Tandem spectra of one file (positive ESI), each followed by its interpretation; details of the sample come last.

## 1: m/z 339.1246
strong (>30%): 278.0938 279.0994 [C18H15O3+ loss of C2H4O2] 293.1185 [C19H17O3+ loss of CH2O2] 296.1043 297.1113 [C18H17O4+ loss of C2H2O] 321.1157 [C20H17O4+ loss of H2O] 339.1246 [precursor]
medium (5-30%): 237.0887 [C16H13O2+] 240.0760 263.0758 264.0839 291.0961 319.1036 320.1012
What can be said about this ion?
Likely formula C20H18O5 ([M+H]+, ion C20H19O5+). Estimated probability 0.79. Retention 267 s.
Candidates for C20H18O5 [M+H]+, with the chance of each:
Angucyclinone C, COc1cccc2c1COc1ccc3c(c1C2=O)C(=O)CC(C)(O)C3: 9%
COc1cccc2c1C1Oc3ccc4c(c3C2O1)C(=O)CC(C)(O)C4: 6%
something else: 85%

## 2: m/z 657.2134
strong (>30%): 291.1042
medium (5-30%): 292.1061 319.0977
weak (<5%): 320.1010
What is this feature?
Tentative formulas, best first: C31H38NaO14+ (100% of fragment height); C23H37N4O18+ (100% of fragment height). Retention 267 s.

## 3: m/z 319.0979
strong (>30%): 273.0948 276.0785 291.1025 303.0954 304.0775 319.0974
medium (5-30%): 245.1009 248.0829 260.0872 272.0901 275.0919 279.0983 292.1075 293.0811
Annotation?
Best ion formula, uncertain: C20H15O4+. Retention 270 s.

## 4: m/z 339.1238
strong (>30%): 240.0784 251.1116 264.0830 278.0940 279.0983 [C18H15O3+ loss of C2H4O2] 289.0837 [C19H13O3+ loss of CH6O2] 291.0953 293.1183 [C19H17O3+ loss of CH2O2] 296.1007 297.1155 [C18H17O4+ loss of C2H2O] 319.0945 321.1158 [C20H17O4+ loss of H2O] 339.1266 [precursor]
medium (5-30%): 261.0918 [C18H13O2+ loss of C2H6O3]
What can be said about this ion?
Ion formula C20H19O5+; adduct and structure open. This scan alone may not settle the call. Estimated probability 0.97. Retention 270 s.

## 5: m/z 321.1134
strong (>30%): 232.0878 260.0820 261.0920 [C18H13O2+ loss of C2H4O2] 263.0722 [C17H11O3+ loss of C3H6O] 273.0908 [C19H13O2+ loss of CH4O2] 275.1029 291.1013 303.1038 [C20H15O3+ loss of H2O] 304.0840 305.0843 [C19H13O4+ loss of CH4] 306.0885 319.0992 321.1102 [precursor]
medium (5-30%): 245.0978 [C18H13O+ loss of C2H4O3]
Best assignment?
Likely formula C20H16O4 ([M+H]+, ion C20H17O4+). Estimated probability 0.80. Retention 276 s.

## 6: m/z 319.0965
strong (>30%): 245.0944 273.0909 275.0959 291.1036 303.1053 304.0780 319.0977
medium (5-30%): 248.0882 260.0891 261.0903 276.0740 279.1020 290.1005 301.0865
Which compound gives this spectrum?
Best ion formula, uncertain: C20H15O4+. Much of the strong signal is not assigned to this ion. Retention 284 s.

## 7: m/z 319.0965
strong (>30%): 260.0818 276.0838 279.1025 291.1032 303.0992 304.0758 319.0966 [precursor]
medium (5-30%): 248.0820 261.0886 [C18H13O2+ loss of C2H2O2] 273.0887 [C19H13O2+ loss of CH2O2] 275.1027 289.0840 [C19H13O3+ loss of CH2O] 292.1070 305.0794
Which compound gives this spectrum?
Best ion formula, uncertain: C20H15O4+. This scan alone may not settle the call. Estimated probability 0.75. Retention 286 s.

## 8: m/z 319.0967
strong (>30%): 248.0819 260.0791 273.0896 [C19H13O2+ loss of CH2O2] 275.1076 [C19H15O2+ loss of CO2] 279.1004 290.0947 291.1002 303.1007 304.0805 306.0895 319.0929 [precursor]
medium (5-30%): 232.0862 276.0859 289.0854 [C19H13O3+ loss of CH2O]
What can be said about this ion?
Best ion formula, uncertain: C20H15O4+. This scan alone may not settle the call. Estimated probability 0.72. Retention 290 s.

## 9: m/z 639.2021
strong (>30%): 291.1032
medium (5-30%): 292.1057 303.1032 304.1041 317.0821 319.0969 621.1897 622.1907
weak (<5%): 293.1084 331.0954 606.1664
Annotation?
Precursor loses H2O to 621.1897. Tentative formulas, best first: C35H31N2O10+ (100% of fragment height); C21H40N2O18P+ (100% of fragment height); C23H35N4O17+ (100% of fragment height). Retention 299 s.

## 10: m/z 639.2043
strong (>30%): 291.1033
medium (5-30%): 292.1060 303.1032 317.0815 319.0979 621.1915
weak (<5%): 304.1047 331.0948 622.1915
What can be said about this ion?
Tentative formulas, best first: C28H35N2O15+ (96% of fragment height); C35H31N2O10+ (97% of fragment height). Retention 301 s.

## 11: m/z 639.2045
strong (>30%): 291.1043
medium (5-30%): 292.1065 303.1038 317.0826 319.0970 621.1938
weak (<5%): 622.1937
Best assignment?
Tentative formulas, best first: C28H35N2O15+ (100% of fragment height); C21H40N2O18P+ (100% of fragment height). Retention 306 s.

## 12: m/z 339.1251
strong (>30%): 279.1010 [C18H15O3+ loss of C2H4O2] 293.1136 [C19H17O3+ loss of CH2O2] 296.1040 297.1127 [C18H17O4+ loss of C2H2O] 321.1113 [C20H17O4+ loss of H2O]
medium (5-30%): 261.0944 266.0650 278.0916 289.0915 291.0962 294.1214 303.1037 [C20H15O3+ loss of 2 H2O] 319.0984 339.1236 [precursor]
What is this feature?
Likely formula C20H18O5 ([M+H]+, ion C20H19O5+). Estimated probability 0.79. Retention 344 s.

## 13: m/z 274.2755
strong (>30%): 274.2748 [precursor]
medium (5-30%): 106.0862 [C4H12NO2+] 256.2646 [C16H34NO+ loss of H2O] 257.2716
weak (<5%): 254.2400
Which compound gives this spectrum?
Ion formula C16H36NO2+; adduct and structure open. Estimated probability 1.00. Retention 409 s.
Candidates, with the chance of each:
Palmitic acid, CCCCCCCCCCCCCCCC(=O)O as [M+NH4]+: 26%
Lauryldiethanolamine, CCCCCCCCCCCCN(CCO)CCO as [M+H]+: 4%
something else: 70%

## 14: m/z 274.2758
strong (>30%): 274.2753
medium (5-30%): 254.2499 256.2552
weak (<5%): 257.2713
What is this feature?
Best ion formula, uncertain: C16H36NO2+. This scan alone may not settle the call. Retention 433 s.

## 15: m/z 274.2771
strong (>30%): 274.2762 [precursor]
medium (5-30%): 106.0853 [C4H12NO2+] 230.2444 254.2530 256.2625 [C16H34NO+ loss of H2O] 272.1374
Which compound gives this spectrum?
Likely formula C16H35NO2 ([M+H]+, ion C16H36NO2+). Estimated probability 0.74. Retention 457 s.
Candidates, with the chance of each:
Lauryldiethanolamine, CCCCCCCCCCCCN(CCO)CCO as [M+H]+: 26%
Palmitic acid, CCCCCCCCCCCCCCCC(=O)O as [M+NH4]+: 12%
something else: 62%

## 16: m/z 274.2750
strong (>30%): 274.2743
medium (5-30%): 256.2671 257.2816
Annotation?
Best ion formula, uncertain: C16H36NO2+. This scan alone may not settle the call. Retention 464 s.

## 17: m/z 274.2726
strong (>30%): 274.2729 [precursor]
medium (5-30%): 254.2601 256.2619 [C16H34NO+ loss of H2O]
weak (<5%): 106.0871 [C4H12NO2+]
What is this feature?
Best ion formula, uncertain: C16H36NO2+. This scan alone may not settle the call. Estimated probability 0.89. Retention 506 s.
Candidates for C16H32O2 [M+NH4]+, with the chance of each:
Palmitic acid, CCCCCCCCCCCCCCCC(=O)O: 29%
something else: 71%

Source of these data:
Source: Streptomyces sp. QL37
Instrument: microTOF LC
Preparation in this study: Culture extracts diluted 1:10 and analysed by microTOF LC-MS; media controls diluted 1:10 or 1:100.
Genotype: overexpression of SARP under ermE promoter
Medium: minimal medium (MM)
Title: Streptomyces species QL37 standards
